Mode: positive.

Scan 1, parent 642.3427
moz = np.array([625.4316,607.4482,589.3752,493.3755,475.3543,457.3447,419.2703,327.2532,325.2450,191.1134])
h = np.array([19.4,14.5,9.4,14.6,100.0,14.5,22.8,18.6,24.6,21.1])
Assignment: The ion is C39H48NO7+. This scan alone may not settle the call. Eluted at 15.5 min.

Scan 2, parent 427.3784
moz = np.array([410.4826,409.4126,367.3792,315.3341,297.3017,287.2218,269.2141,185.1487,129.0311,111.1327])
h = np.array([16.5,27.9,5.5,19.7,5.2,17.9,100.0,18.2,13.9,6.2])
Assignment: Ion formula probably C26H51O4+. Some main peaks are unassigned, so the spectrum may be mixed. Eluted at 18.9 min.

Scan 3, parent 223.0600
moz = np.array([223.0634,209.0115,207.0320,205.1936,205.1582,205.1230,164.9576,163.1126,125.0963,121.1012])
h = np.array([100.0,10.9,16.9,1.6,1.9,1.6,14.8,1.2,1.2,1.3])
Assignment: Likely magnesium adduct ion: MgC5H15N2O4S+. Confidence 0.68. Eluted at 16.4 min.

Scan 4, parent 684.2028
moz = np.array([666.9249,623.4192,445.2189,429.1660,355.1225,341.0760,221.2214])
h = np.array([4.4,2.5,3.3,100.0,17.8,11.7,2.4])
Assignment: Reads as siloxane background ion. This scan alone may not settle the call. Confidence 0.93. Eluted at 17.1 min.

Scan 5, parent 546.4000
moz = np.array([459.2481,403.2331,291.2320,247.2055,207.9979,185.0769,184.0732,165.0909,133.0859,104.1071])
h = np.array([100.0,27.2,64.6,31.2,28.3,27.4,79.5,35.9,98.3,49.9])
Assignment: Fragments with one fitting formula: 104.1071 C5H14NO+. Possible markers: 104.1071 (choline). Eluted at 16.2 min.

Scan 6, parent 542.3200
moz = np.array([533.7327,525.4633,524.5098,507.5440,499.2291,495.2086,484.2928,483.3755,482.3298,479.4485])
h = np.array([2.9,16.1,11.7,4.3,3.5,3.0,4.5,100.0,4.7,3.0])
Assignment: The ion is C26H50NNaO7P+. This scan alone may not settle the call. Some main peaks are unassigned, so the spectrum may be mixed. Eluted at 16.7 min.

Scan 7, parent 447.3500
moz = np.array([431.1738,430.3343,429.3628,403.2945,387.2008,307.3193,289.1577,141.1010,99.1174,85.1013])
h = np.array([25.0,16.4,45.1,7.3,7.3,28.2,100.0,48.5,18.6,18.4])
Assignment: Fragments with one fitting formula: 99.1174 C7H15+, 85.1013 C6H13+. Eluted at 16.1 min.

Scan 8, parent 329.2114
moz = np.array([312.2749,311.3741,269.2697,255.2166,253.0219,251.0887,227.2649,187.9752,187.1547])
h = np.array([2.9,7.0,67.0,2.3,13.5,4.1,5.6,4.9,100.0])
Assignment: The ion is C21H29O3+. This scan alone may not settle the call. Some main peaks are unassigned, so the spectrum may be mixed. Eluted at 16.3 min.

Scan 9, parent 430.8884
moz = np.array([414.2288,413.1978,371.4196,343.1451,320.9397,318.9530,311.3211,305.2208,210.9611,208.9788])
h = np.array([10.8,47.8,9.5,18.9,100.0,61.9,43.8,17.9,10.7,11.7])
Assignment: Reads as inorganic or metal-containing ion. This scan alone may not settle the call. Confidence 0.78. Eluted at 18.8 min.

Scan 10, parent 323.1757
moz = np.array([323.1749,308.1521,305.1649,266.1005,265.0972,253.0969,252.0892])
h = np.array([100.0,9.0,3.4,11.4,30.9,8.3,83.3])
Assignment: Tentatively 1-(methylamino)-4-(pentylamino)anthracene-9,10-dione, CCCCCNc1ccc(NC)c2c1C(=O)c1ccccc1C2=O or a related isomer (C20H22N2O2, [M+H]+). Confidence 0.52. Eluted at 18.2 min.
Fragment ions: 252.0892 = C15H12N2O2+•; 253.0969 = C15H13N2O2+ (loss of C5H10); 265.0972 = C16H13N2O2+ (loss of C4H10); 305.1649 = C20H21N2O+ (loss of H2O); 308.1521 = C19H20N2O2+•; 323.1749 = C20H23N2O2+ (precursor)
Possible structures for C20H22N2O2 [M+H]+ (probability): 0.13 1-(methylamino)-4-(pentylamino)anthracene-9,10-dione, CCCCCNc1ccc(NC)c2c1C(=O)c1ccccc1C2=O; 0.87 other

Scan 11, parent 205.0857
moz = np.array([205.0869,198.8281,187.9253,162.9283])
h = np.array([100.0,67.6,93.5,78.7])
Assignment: Ion formula probably C12H13O3+. Eluted at 18.1 min.

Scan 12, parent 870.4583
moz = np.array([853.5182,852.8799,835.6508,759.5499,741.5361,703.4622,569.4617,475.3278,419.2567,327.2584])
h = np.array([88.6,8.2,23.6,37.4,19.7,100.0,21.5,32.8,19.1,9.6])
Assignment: Ion formula probably C54H64NO9+. This scan alone may not settle the call. Eluted at 19.2 min.

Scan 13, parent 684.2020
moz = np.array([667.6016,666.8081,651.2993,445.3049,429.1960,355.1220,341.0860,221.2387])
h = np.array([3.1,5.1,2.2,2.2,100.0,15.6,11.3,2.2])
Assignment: Reads as siloxane background ion. This scan alone may not settle the call. Confidence 0.93. Eluted at 18.6 min.

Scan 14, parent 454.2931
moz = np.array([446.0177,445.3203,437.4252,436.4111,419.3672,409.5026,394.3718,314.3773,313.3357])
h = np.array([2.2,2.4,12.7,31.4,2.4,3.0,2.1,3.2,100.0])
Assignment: Ion formula probably C21H45NO7P+. Confidence 0.76. Eluted at 18.7 min.

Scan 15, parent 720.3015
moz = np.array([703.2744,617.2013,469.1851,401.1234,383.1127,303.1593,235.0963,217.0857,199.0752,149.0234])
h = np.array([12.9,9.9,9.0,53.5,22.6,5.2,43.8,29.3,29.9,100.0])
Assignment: Ion formula probably C39H46NO12+. Confidence 0.69. Eluted at 19.2 min.
Fragment ions: 149.0234 = C8H5O3+; 199.0752 = C13H11O2+; 217.0857 = C13H13O3+; 235.0963 = C13H15O4+; 303.1593 = C18H23O4+; 383.1127 = C21H19O7+; 401.1234 = C21H21O8+; 469.1851 = C26H29O8+; 617.2013 = C34H33O11+; 703.2744 = C39H43O12+ (loss of NH3)

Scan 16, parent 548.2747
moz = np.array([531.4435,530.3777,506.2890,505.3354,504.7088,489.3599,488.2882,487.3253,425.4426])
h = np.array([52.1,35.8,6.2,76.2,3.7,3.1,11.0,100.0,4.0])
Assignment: The ion is C27H44NNaO7P+. This scan alone may not settle the call. Some main peaks are unassigned, so the spectrum may be mixed. Eluted at 16.4 min.

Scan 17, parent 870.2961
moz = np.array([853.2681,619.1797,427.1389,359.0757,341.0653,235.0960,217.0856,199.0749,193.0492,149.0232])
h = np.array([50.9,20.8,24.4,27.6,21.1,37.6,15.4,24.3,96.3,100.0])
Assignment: Ion formula probably C46H48NO16+. Confidence 0.66. Eluted at 18.0 min.
Fragment ions: 149.0232 = C8H5O3+; 193.0492 = C10H9O4+; 199.0749 = C13H11O2+; 217.0856 = C13H13O3+; 235.0960 = C13H15O4+; 341.0653 = C18H13O7+; 359.0757 = C18H15O8+; 427.1389 = C23H23O8+; 619.1797 = C33H31O12+; 853.2681 = C46H45O16+ (loss of NH3)

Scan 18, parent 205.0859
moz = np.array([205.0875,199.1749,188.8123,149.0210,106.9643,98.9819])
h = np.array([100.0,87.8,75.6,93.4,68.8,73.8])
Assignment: Ion formula probably C12H13O3+. Eluted at 16.0 min.

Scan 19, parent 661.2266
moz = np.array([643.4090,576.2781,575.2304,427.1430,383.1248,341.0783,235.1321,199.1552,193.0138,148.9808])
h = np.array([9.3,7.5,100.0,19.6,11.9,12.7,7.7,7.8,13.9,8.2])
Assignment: Ion formula probably C36H37O12+. This scan alone may not settle the call. Confidence 0.70. Eluted at 16.9 min.
Fragment ions: 193.0138 = C9H5O5+; 235.1321 = C14H19O3+; 575.2304 = C33H35O9+ (loss of C3H2O3)
Possible structures for C36H36O12 [M+H]+ (probability): 0.10 CC1(C)COC(=O)c2ccccc2C(=O)OCCOC(=O)c2ccccc2C(=O)OCC(C)(C)COC(=O)c2ccccc2C(=O)OC1 (in silico); 0.90 other

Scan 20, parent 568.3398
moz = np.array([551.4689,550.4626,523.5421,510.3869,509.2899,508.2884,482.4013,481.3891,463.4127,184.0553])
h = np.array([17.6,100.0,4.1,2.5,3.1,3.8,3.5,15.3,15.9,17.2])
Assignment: The ion is C30H51NO7P+. This scan alone may not settle the call. Some main peaks are unassigned, so the spectrum may be mixed. Eluted at 16.1 min.

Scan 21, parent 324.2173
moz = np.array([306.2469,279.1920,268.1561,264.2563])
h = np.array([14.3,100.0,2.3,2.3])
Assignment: Ion formula probably C18H30NO4+. Some main peaks are unassigned, so the spectrum may be mixed. Eluted at 19.3 min.

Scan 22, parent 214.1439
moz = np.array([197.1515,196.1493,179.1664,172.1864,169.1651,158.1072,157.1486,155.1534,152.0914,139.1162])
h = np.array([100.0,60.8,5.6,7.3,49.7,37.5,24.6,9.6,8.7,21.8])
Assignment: The ion is C11H20NO3+. This scan alone may not settle the call. Some main peaks are unassigned, so the spectrum may be mixed. Eluted at 18.9 min.

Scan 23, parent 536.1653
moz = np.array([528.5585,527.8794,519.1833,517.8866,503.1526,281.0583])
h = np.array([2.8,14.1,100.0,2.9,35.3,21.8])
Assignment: Reads as siloxane background ion. This scan alone may not settle the call. Confidence 0.93. Eluted at 16.8 min.

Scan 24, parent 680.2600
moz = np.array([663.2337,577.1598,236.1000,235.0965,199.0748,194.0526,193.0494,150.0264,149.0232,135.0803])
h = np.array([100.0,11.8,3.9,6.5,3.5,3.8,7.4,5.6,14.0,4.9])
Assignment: Losses from the precursor: NH3 to 663.2337. Ranked ion formulas (unconfirmed): C38H38N3O9+ (score 0.32, explains 96%). Eluted at 16.4 min.

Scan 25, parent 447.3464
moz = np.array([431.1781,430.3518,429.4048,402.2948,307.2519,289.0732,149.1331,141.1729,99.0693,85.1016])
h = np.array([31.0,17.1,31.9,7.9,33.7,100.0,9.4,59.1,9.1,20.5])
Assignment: Ion formula probably C28H47O4+. Some main peaks are unassigned, so the spectrum may be mixed. Eluted at 18.4 min.

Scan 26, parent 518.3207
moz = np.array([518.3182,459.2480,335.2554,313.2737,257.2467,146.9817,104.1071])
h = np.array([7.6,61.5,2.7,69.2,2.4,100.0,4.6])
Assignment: C24H50NNaO7P+; most likely C24H50NO7P as [M+Na]+. No structure assigned. Confidence 1.00. Eluted at 18.0 min.
Fragment ions: 104.1071 = C5H14NO+; 146.9817 = C2H5NaO4P+; 313.2737 = C19H37O3+; 459.2480 = C21H41NaO7P+ (loss of C3H9N); 518.3182 = C24H50NNaO7P+ (precursor)

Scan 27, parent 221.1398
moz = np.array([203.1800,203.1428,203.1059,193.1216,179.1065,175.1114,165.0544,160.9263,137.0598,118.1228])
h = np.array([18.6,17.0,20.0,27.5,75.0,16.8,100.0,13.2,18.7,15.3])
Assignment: Fragments with one fitting formula: 118.1228 C6H16NO+. Eluted at 18.8 min.

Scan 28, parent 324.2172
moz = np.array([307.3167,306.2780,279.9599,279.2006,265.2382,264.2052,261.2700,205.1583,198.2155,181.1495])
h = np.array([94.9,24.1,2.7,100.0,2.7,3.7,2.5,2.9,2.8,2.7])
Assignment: Ion formula probably C18H30NO4+. This scan alone may not settle the call. Some main peaks are unassigned, so the spectrum may be mixed. Eluted at 17.6 min.

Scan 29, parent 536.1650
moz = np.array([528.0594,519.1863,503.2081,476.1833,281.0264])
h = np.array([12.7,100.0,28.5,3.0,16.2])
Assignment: Reads as siloxane background ion. This scan alone may not settle the call. Confidence 0.93. Eluted at 17.9 min.

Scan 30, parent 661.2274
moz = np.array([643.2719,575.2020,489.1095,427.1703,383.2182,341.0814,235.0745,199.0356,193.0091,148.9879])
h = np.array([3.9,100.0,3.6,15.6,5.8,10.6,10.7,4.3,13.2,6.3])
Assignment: Ion formula probably C36H37O12+. This scan alone may not settle the call. Eluted at 15.9 min.

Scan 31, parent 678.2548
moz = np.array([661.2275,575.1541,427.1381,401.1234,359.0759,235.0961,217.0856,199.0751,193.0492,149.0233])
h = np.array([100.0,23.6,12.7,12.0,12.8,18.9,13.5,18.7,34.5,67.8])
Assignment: C36H40NO12+; most likely C36H36O12 as [M+NH4]+. No structure assigned. Confidence 0.71. Eluted at 16.2 min.
Fragment ions: 149.0233 = C8H5O3+; 193.0492 = C10H9O4+; 199.0751 = C13H11O2+; 217.0856 = C13H13O3+; 235.0961 = C13H15O4+; 359.0759 = C18H15O8+; 401.1234 = C21H21O8+; 427.1381 = C23H23O8+; 575.1541 = C31H27O11+; 661.2275 = C36H37O12+ (loss of NH3)
Possible structures for C36H36O12 [M+NH4]+ (probability): 0.06 CC1(C)COC(=O)c2ccc(cc2)C(=O)OCCOC(=O)c2ccc(cc2)C(=O)OCC(C)(C)COC(=O)c2ccc(cc2)C(=O)OC1 (in silico); 0.05 CC1(C)COC(=O)c2cccc(c2)C(=O)OCCOC(=O)c2cccc(c2)C(=O)OCC(C)(C)COC(=O)c2cccc(c2)C(=O)OC1 (in silico); 0.89 other

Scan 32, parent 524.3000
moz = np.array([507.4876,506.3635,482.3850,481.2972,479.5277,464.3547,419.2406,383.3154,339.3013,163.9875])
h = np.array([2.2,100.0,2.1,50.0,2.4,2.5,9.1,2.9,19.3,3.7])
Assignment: The ion is C24H47NO9P+. This scan alone may not settle the call. Some main peaks are unassigned, so the spectrum may be mixed. Eluted at 16.3 min.

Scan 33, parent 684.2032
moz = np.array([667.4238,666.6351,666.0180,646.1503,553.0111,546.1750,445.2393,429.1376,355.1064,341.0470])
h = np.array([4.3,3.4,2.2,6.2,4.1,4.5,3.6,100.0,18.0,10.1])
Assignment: Reads as siloxane background ion. This scan alone may not settle the call. Confidence 0.93. Eluted at 15.6 min.

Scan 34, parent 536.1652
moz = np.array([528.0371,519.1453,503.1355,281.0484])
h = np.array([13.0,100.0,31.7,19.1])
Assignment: Reads as siloxane background ion. This scan alone may not settle the call. Confidence 0.93. Eluted at 15.7 min.

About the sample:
Organism or sample type: Mus musculus; MERS coronavirus
Instrument: LTQ Orbitrap Velos
Dose: 5x10^4 pfu
Material: lung
Strain: C57BL/6J-hDPP4
Method: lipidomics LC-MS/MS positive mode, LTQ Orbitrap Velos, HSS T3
Time: day 7
Treatment: icMERS-CoV MA1 infection, 5x10^4 pfu
Data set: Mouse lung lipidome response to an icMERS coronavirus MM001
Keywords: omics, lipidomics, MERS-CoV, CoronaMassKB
